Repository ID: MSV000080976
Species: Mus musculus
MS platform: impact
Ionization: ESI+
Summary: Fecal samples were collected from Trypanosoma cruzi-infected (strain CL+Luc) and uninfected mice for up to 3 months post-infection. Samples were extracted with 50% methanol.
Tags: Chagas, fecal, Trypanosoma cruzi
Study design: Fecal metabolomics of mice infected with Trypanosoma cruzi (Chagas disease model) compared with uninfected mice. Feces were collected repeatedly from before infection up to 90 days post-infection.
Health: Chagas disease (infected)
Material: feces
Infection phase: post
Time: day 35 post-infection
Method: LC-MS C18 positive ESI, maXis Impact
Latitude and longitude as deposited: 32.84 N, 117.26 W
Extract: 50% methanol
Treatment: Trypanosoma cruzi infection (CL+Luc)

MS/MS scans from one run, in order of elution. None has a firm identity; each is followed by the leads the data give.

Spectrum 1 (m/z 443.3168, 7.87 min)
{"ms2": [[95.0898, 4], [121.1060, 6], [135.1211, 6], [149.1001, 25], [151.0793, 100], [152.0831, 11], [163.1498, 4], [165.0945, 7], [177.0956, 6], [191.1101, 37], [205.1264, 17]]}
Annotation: Tentative composition C28H43O4+. A better scan would help confirm this. Some main peaks are unassigned, so the spectrum may be mixed.

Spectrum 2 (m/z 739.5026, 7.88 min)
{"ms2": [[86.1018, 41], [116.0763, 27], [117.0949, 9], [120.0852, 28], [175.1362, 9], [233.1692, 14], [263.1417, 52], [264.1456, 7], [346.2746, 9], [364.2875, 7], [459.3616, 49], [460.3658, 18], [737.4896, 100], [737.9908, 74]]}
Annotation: The ion is C42H67N4O7+. A better scan would help confirm this.

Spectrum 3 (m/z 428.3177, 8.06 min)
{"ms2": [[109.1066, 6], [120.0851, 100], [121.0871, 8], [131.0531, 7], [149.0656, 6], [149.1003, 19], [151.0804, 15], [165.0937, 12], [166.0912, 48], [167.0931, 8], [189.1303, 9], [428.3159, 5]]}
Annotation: The ion is C27H42NO3+. A better scan would help confirm this. Some main peaks are unassigned, so the spectrum may be mixed.

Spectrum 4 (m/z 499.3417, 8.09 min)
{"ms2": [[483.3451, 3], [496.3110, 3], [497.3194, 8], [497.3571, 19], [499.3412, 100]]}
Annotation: Tentative composition C29H48NaO5+. A better scan would help confirm this.

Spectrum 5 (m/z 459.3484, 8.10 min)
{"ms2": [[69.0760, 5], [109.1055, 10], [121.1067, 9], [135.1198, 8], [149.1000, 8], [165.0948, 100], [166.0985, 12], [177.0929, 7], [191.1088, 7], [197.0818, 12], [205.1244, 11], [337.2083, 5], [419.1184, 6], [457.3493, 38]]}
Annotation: The ion is C29H47O4+. A better scan would help confirm this. Some main peaks are unassigned, so the spectrum may be mixed.

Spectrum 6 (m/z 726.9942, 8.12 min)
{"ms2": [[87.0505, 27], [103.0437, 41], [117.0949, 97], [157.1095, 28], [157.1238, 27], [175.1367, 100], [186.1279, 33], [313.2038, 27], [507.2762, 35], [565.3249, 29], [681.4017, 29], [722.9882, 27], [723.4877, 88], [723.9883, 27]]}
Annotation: Not annotated.

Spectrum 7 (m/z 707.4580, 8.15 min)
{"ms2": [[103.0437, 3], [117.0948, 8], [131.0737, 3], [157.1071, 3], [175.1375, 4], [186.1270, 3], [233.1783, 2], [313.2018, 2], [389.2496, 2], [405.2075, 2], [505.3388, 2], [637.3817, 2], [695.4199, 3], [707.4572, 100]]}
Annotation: Tentative composition C34H68NaO13+. A better scan would help confirm this.

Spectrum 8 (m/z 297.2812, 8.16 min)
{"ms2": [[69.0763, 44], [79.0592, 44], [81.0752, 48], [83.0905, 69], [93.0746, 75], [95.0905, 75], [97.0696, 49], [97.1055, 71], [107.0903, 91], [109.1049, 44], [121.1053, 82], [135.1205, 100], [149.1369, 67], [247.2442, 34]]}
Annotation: The ion is C19H37O2+. Some main peaks are unassigned, so the spectrum may be mixed.

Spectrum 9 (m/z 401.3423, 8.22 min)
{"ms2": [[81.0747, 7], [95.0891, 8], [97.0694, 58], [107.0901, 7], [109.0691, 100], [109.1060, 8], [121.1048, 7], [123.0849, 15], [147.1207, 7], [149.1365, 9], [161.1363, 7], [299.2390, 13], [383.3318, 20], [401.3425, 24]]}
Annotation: Likely formula C27H44O2 ([M+H]+, ion C27H45O2+). Some main peaks are unassigned, so the spectrum may be mixed.

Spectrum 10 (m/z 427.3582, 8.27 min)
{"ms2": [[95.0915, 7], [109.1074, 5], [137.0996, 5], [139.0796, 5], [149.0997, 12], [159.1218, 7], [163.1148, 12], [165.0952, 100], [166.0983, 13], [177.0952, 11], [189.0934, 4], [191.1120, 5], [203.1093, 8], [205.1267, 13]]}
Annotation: The ion is C29H47O2+. A better scan would help confirm this. Some main peaks are unassigned, so the spectrum may be mixed.

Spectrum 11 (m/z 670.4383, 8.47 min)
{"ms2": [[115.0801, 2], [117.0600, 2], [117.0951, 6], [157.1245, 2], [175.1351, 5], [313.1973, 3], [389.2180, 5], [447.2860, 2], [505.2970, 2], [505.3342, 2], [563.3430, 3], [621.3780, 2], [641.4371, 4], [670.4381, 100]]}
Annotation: No annotation.

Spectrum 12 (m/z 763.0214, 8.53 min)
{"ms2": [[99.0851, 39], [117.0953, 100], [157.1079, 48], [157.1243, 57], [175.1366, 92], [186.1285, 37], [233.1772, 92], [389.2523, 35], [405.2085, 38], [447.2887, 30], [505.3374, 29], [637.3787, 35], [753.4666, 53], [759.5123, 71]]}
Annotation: Unknown.

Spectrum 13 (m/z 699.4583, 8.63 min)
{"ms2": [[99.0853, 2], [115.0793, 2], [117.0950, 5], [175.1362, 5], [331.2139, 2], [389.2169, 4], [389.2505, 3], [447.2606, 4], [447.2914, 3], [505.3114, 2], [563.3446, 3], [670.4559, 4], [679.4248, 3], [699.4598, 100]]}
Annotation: Not annotated.

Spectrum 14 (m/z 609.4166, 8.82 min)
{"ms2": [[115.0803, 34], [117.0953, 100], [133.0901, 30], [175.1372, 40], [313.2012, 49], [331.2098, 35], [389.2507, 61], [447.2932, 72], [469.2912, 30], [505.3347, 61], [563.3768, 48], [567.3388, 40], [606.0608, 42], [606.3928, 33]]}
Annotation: Mass differences fit C2H6O to 563.3768.

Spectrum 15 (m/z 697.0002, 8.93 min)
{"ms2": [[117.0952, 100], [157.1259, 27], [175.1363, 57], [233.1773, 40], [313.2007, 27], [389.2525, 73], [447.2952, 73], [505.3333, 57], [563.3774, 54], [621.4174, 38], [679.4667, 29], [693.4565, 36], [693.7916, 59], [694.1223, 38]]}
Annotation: Unknown.

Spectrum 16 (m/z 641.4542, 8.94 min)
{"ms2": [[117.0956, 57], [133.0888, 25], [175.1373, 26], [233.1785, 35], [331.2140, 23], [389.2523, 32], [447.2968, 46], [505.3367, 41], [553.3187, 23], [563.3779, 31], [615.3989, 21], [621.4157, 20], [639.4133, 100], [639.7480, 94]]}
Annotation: Not annotated.

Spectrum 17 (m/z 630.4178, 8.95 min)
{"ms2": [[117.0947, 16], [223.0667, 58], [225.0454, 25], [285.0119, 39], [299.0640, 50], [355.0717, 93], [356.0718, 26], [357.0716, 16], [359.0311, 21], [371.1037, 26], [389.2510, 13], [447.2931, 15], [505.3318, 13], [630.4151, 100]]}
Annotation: Likely siloxane background ion.

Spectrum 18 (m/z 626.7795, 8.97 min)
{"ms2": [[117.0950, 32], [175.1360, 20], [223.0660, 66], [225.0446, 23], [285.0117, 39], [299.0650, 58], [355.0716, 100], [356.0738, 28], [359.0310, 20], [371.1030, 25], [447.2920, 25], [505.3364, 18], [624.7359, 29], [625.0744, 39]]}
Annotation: Likely siloxane background ion.

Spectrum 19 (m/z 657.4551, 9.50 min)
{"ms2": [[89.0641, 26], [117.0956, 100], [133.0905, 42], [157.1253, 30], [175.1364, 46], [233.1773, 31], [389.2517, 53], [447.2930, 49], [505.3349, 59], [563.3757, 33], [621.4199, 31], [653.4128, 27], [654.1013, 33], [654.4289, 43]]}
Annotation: Tentative composition C34H66NaO10+. The call may need more than this one scan. Some main peaks are unassigned, so the spectrum may be mixed.

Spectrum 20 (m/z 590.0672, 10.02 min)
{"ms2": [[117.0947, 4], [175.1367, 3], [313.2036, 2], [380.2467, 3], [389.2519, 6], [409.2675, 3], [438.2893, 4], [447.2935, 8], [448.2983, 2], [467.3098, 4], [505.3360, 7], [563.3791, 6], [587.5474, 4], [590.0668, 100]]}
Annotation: Likely inorganic or metal-containing ion. A better scan would help confirm this.

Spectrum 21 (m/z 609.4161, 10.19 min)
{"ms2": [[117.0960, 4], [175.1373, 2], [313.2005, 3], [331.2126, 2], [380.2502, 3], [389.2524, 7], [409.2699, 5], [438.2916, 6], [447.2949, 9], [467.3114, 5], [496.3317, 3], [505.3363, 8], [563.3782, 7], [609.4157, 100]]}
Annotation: Mass differences fit C2H6O to 563.3782.

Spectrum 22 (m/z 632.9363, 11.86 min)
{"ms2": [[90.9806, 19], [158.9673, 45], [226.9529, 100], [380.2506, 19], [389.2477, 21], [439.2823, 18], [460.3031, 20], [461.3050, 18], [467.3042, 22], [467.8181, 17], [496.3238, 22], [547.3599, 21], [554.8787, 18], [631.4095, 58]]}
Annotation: Likely inorganic or metal-containing ion. A better scan would help confirm this.

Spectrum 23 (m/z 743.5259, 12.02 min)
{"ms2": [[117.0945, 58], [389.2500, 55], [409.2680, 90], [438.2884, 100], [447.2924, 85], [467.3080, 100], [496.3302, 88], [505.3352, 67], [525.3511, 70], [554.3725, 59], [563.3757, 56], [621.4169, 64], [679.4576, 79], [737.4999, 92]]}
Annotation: No confident match or formula.

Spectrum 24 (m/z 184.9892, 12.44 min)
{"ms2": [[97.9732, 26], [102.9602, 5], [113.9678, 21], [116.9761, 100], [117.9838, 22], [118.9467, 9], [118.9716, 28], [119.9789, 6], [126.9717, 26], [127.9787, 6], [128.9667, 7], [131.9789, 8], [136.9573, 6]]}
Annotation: Likely inorganic or metal-containing ion.

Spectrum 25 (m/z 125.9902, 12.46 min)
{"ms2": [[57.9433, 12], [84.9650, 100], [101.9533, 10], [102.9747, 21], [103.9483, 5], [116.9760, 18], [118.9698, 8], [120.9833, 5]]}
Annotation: Likely inorganic or metal-containing ion.

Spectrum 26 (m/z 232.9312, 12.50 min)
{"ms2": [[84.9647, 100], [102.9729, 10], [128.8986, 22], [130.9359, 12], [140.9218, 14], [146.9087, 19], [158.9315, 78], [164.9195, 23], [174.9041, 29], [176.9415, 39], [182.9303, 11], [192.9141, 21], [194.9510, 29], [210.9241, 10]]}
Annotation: Likely inorganic or metal-containing ion.

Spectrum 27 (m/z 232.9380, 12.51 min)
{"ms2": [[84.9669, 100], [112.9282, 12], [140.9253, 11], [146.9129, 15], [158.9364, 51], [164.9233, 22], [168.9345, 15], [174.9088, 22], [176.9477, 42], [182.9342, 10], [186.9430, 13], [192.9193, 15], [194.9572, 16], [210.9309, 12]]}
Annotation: Likely inorganic or metal-containing ion.
